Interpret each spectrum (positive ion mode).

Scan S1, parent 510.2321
MAJOR [> 50 %]: m/z 253.0855 [C16H13O3+], 277.1217 [C19H17O2+], 295.1320
MODERATE [10–50 %]: m/z 211.0752 [C14H11O2+], 235.0751 [C16H11O2+], 237.0908 [C16H13O2+], 249.0905 [C17H13O2+], 253.1217 [C17H17O2+], 259.1113 [C19H15O+], 313.1424 [C19H21O4+]
MINOR [≤ 10 %]: m/z 199.0752 [C13H11O2+], 225.0910 [C15H13O2+], 278.1248, 296.1353
Result: Likely formula C25H32O10 ([M+NH4]+, ion C25H36NO10+). Estimated probability 1.00. Retention time: 124 s.

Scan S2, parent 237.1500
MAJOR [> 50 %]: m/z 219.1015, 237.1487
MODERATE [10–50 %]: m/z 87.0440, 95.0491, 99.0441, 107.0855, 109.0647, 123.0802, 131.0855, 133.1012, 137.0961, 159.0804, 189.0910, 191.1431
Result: By mass alone: 137.0961 C9H13O+, 133.1012 C10H13+, 131.0855 C10H11+, 123.0802 C8H11O+, 109.0647 C7H9O+, 107.0855 C8H11+, 99.0441 C5H7O2+, 95.0491 C6H7O+, 87.0440 C4H7O2+. Retention time: 125 s.

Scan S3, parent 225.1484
MAJOR [> 50 %]: m/z 99.0440 [C5H7O2+], 123.0803 [C8H11O+], 149.0961 [C10H13O+ (loss of C3H8O2)], 207.1378 [C13H19O2+ (loss of H2O)]
MODERATE [10–50 %]: m/z 71.0494 [C4H7O+], 107.0854 [C8H11+], 116.0705, 119.0854 [C9H11+], 121.1011 [C9H13+], 125.0960 [C8H13O+], 137.0960 [C9H13O+ (loss of C4H8O2)], 147.1168 [C11H15+ (loss of C2H6O3)], 167.1066 [C10H15O2+ (loss of C3H6O)], 189.1272 [C13H17O+ (loss of 2 H2O)]
Result: Likely formula C13H20O3 ([M+H]+, ion C13H21O3+). Estimated probability 0.88. Retention time: 124 s.

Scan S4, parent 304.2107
MAJOR [> 50 %]: m/z 99.0440 [C5H7O2+], 125.0959 [C8H13O+]
MODERATE [10–50 %]: m/z 95.0492 [C6H7O+], 97.0647 [C6H9O+], 107.0855 [C8H11+], 137.0597 [C8H9O2+], 143.1068 [C8H15O2+], 147.1168 [C11H15+], 151.0391 [C8H7O3+], 163.1119 [C11H15O+], 181.1221, 223.1332 [C13H19O3+ (loss of C2H11NO2)], 241.1432 [C13H21O4+ (loss of C2H9NO)], 251.1277
Result: Ion formula probably C15H30NO5+. This scan alone may not settle the call. Estimated probability 0.64. Retention time: 124 s.

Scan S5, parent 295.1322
MAJOR [> 50 %]: m/z 209.1170, 211.0753 [C14H11O2+ (loss of C5H8O)], 235.0754 [C16H11O2+ (loss of C3H8O)], 237.0909 [C16H13O2+ (loss of C3H6O)], 253.0858 [C16H13O3+ (loss of C3H6)], 277.1216 [C19H17O2+ (loss of H2O)]
MODERATE [10–50 %]: m/z 124.0757, 125.0597 [C7H9O2+], 126.0913, 127.1116, 199.0753 [C13H11O2+ (loss of C6H8O)], 249.0908 [C17H13O2+ (loss of C2H6O)], 259.1111 [C19H15O+ (loss of 2 H2O)], 295.1279
Result: Ion formula probably C19H19O3+. This ion alone may not settle the call. Estimated probability 0.87. Retention time: 125 s.

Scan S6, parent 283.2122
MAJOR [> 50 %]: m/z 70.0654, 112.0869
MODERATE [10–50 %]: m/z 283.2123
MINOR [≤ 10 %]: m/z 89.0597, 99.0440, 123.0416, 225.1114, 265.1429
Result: By mass alone: 112.0869 C5H10N3+, 70.0654 C4H8N+. Tentative formulas, best first: C14H27N4O2+ (63% of fragment height). Retention time: 127 s.

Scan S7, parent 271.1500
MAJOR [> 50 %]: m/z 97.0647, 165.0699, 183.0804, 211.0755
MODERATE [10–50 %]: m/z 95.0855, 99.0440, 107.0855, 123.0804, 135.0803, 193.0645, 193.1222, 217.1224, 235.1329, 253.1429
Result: By mass alone: 107.0855 C8H11+, 95.0855 C7H11+. Retention time: 125 s.

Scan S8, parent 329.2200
MAJOR [> 50 %]: m/z 155.1066 [C9H15O2+], 329.2179 [C15H29N4O4+ (precursor)]
MODERATE [10–50 %]: m/z 60.0560, 70.0654 [C4H8N+], 95.0854 [C7H11+], 112.0868 [C5H10N3+], 116.0705 [C5H10NO2+], 137.0960 [C9H13O+], 158.0924 [C6H12N3O2+], 175.1189 [C6H15N4O2+]
MINOR [≤ 10 %]: m/z 109.1011 [C8H13+], 115.0865 [C5H11N2O+], 119.0854 [C9H11+], 251.1750 [C14H23N2O2+ (loss of CH6N2O2)]
Result: Likely formula C15H28N4O4 ([M+H]+, ion C15H29N4O4+). Estimated probability 0.72. Retention time: 127 s.

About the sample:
Source given for the study: environmental samples
Instrument: Q Exactive
Preparation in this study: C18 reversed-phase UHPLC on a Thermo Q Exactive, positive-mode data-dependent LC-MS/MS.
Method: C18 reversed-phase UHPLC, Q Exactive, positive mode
Study: EMP 500 Metabolomics
MassIVE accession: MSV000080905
